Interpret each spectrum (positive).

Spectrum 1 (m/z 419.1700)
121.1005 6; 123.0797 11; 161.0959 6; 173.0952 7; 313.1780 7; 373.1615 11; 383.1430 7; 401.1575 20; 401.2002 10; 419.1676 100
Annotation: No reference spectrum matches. Formula: undetermined. Fragments with one fitting formula: 121.1005 C9H13+. Retention time: 5.8 min.

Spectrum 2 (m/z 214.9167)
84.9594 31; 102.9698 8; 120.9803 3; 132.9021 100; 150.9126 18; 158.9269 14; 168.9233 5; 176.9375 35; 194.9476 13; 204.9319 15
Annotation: Reads as inorganic or metal-containing ion. Retention time: 0.6 min.

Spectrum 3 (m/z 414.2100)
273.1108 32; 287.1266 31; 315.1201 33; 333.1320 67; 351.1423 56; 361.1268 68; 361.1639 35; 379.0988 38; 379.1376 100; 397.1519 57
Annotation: Ion C20H32NO8+, likely [M+NH4]+ of C20H28O8; structure open. Retention time: 4.2 min.
Peak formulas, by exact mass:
287.1266 = C17H19O4+ loss of C3H13NO4
315.1201 = C18H19O5+ loss of C2H13NO3
333.1320 = C18H21O6+ loss of C2H11NO2
351.1423 = C18H23O7+ loss of C2H9NO
361.1639 = C20H25O6+ loss of 2 H2O + NH3

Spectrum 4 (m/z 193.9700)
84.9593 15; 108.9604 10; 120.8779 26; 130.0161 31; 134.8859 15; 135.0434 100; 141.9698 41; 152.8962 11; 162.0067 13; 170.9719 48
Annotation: Reads as inorganic or metal-containing ion. Retention time: 0.7 min.

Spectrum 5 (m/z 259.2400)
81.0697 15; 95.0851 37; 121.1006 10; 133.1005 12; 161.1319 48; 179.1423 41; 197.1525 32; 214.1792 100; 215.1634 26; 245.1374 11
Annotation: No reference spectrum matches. Formula: undetermined. Fragments with one fitting formula: 161.1319 C12H17+, 133.1005 C10H13+, 121.1006 C9H13+, 95.0851 C7H11+, 81.0697 C6H9+. Retention time: 7.2 min.

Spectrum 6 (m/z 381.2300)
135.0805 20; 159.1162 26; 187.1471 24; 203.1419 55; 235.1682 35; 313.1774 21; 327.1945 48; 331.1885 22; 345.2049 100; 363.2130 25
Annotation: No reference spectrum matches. Formula: undetermined. Fragments with one fitting formula: 159.1162 C12H15+, 135.0805 C9H11O+. Retention time: 7.1 min.

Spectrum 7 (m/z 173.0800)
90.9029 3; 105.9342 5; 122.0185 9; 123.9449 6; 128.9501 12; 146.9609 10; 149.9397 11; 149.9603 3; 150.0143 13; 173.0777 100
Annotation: Reads as inorganic or metal-containing ion. A better scan would help confirm this. Retention time: 1.0 min.

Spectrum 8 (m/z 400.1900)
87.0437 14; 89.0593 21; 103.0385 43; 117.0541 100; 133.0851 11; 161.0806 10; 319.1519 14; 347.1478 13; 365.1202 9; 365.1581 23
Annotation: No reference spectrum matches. Formula: undetermined. Fragments with one fitting formula: 117.0541 C5H9O3+, 103.0385 C4H7O3+, 89.0593 C4H9O2+, 87.0437 C4H7O2+. Commonly read as 89.0593 (polyethylene glycol unit), though other structures fit. Retention time: 5.7 min.

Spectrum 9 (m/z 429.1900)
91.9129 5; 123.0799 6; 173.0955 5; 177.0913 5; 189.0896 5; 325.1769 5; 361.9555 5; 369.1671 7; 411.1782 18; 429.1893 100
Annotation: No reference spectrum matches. Formula: undetermined. Losses from the precursor: H2O to 411.1782. Fragments with one fitting formula: 123.0799 C8H11O+. Retention time: 7.0 min.

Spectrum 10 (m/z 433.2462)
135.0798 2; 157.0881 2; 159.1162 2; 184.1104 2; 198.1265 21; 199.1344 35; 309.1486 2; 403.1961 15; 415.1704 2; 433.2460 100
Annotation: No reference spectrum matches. Formula: undetermined. Fragments with one fitting formula: 159.1162 C12H15+, 135.0798 C9H11O+. Retention time: 5.9 min.

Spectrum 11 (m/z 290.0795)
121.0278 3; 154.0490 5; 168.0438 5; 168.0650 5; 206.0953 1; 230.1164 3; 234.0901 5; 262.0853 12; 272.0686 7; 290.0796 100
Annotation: Ion C18H12NO3+, likely [M+H]+ of C18H11NO3; structure open. Retention time: 7.9 min.
Peak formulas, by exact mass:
121.0278 = C7H5O2+ loss of C11H7NO
168.0438 = C11H6NO+ loss of C7H6O2
206.0953 = C15H12N+ loss of C3O3
234.0901 = C16H12NO+ loss of C2O2
262.0853 = C17H12NO2+ loss of CO
272.0686 = C18H10NO2+ loss of H2O
290.0796 = precursor

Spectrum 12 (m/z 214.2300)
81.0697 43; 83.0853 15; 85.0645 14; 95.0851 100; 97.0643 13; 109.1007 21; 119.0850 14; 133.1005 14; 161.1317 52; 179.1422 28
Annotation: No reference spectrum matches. Formula: undetermined. Retention time: 7.2 min.

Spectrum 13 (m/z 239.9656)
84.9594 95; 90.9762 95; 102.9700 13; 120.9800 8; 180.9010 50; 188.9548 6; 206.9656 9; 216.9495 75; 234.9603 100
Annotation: Reads as inorganic or metal-containing ion. Retention time: 0.6 min.

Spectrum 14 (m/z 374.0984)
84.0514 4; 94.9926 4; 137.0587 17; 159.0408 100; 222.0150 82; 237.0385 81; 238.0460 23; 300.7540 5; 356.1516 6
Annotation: Tentative composition C20H17NNaO5+. Retention time: 6.8 min.
Peak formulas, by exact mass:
137.0587 = C8H9O2+
159.0408 = C8H8NaO2+
237.0385 = C12H8NNaO3+•
238.0460 = C12H9NNaO3+ loss of C8H8O2

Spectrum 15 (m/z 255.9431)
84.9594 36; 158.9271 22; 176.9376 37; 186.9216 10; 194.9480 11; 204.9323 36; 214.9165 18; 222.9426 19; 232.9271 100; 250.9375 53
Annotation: Reads as inorganic or metal-containing ion. Retention time: 0.6 min.

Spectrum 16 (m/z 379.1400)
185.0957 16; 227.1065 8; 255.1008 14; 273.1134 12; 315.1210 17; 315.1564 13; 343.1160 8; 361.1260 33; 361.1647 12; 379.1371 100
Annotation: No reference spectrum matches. Formula: undetermined. Retention time: 4.0 min.

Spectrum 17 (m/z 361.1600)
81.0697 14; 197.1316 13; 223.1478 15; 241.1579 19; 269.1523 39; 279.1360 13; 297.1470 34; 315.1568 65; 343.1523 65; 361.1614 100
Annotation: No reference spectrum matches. Formula: undetermined. Fragments with one fitting formula: 81.0697 C6H9+. Retention time: 6.6 min.

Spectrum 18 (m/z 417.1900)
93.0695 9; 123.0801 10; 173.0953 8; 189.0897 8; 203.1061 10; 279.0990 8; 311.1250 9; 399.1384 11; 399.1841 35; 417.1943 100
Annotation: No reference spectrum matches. Formula: undetermined. Fragments with one fitting formula: 123.0801 C8H11O+, 93.0695 C7H9+. Retention time: 6.0 min.

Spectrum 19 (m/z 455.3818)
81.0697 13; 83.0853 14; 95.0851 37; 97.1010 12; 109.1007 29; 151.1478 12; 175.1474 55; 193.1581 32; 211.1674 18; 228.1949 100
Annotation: Tentative composition C26H51N2O4+. Retention time: 8.2 min.
Peak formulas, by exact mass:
81.0697 = C6H9+
83.0853 = C6H11+
95.0851 = C7H11+
97.1010 = C7H13+
109.1007 = C8H13+
151.1478 = C11H19+
175.1474 = C13H19+
193.1581 = C13H21O+
211.1674 = C13H23O2+
228.1949 = C13H26NO2+

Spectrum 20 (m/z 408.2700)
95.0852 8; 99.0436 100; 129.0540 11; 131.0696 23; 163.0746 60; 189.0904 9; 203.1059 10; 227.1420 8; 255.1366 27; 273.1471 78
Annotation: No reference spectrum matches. Formula: undetermined. Fragments with one fitting formula: 131.0696 C6H11O3+, 129.0540 C6H9O3+, 99.0436 C5H7O2+, 95.0852 C7H11+. Retention time: 8.3 min.

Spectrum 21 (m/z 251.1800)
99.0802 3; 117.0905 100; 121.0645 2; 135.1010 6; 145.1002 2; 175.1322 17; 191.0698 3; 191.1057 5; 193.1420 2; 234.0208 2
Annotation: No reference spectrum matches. Formula: undetermined. Fragments with one fitting formula: 117.0905 C6H13O2+. Retention time: 4.4 min.

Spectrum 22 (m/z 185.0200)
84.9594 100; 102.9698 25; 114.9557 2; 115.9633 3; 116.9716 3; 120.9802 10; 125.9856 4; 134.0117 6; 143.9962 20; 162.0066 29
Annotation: Reads as inorganic or metal-containing ion. Retention time: 8.5 min.

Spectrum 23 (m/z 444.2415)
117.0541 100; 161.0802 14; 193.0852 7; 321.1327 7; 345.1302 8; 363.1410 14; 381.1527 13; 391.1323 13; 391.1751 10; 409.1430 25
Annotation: [M+NH4]+ of C18H34O11; a weak lead is COC(=O)COCCOCCOCCOCCOCCOCCOCC(=O)OC or something close to it. Class: Carboxylic acids and derivatives. Retention time: 5.2 min.
Chance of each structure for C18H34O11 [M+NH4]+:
COC(=O)COCCOCCOCCOCCOCCOCCOCC(=O)OC 33%
O=C(O)CCOCCOCCOCCOCCOCCOCCOCCC(=O)O 4%
something else 63%
Peak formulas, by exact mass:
117.0541 = C5H9O3+
161.0802 = C7H13O4+
193.0852 = C11H13O3+

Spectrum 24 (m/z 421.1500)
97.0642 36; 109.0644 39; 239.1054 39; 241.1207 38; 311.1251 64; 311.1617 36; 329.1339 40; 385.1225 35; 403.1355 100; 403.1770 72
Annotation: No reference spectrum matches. Formula: undetermined. Fragments with one fitting formula: 109.0644 C7H9O+, 97.0642 C6H9O+. Retention time: 4.8 min.

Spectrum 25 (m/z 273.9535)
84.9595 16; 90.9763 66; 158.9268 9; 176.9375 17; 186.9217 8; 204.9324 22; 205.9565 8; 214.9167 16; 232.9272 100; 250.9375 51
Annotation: Reads as inorganic or metal-containing ion. Retention time: 0.6 min.

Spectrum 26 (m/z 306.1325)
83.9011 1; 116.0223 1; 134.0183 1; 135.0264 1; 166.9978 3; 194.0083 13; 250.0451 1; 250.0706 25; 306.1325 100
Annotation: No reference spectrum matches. Formula candidates: C17H24NS2+ (score 0.30, explains 83%). Losses from the precursor: C4H8 to 250.0706. Retention time: 8.4 min.

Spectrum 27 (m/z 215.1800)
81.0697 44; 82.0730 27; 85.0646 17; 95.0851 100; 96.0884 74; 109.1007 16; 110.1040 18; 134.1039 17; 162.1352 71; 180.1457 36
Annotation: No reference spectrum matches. Formula: undetermined. Fragments with one fitting formula: 109.1007 C8H13+, 95.0851 C7H11+, 81.0697 C6H9+. Retention time: 7.2 min.

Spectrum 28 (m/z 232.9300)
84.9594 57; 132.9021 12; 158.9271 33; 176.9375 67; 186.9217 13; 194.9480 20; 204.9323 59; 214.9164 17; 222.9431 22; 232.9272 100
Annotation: Reads as inorganic or metal-containing ion. Retention time: 0.6 min.

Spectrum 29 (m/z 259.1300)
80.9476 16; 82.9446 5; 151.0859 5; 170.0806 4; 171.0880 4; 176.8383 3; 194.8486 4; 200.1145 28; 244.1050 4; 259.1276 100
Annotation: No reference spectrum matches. Formula: undetermined. Fragments with one fitting formula: 170.0806 C8H12NO3+, 151.0859 C8H11N2O+. Retention time: 0.7 min.

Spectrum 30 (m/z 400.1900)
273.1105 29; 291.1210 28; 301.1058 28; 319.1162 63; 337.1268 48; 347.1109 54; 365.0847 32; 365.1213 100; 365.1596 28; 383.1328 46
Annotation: Reads as metal adduct ion. Retention time: 3.3 min.

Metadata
Source given for the study: environmental samples
Instrument: Q Exactive
Study design: Non-targeted LC-MS/MS of dissolved organic matter extracted from Amazon rain-forest soil water. Samples appear to be taken at several sites, replicate plots and depths or times, alongside blanks and QC runs.
Method: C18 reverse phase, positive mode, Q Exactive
Material: soil dissolved organic matter
Setting: Amazon rain-forest soil
Extract: solid phase extraction (PPL), methanol
Data set: Soil DOM
Keywords: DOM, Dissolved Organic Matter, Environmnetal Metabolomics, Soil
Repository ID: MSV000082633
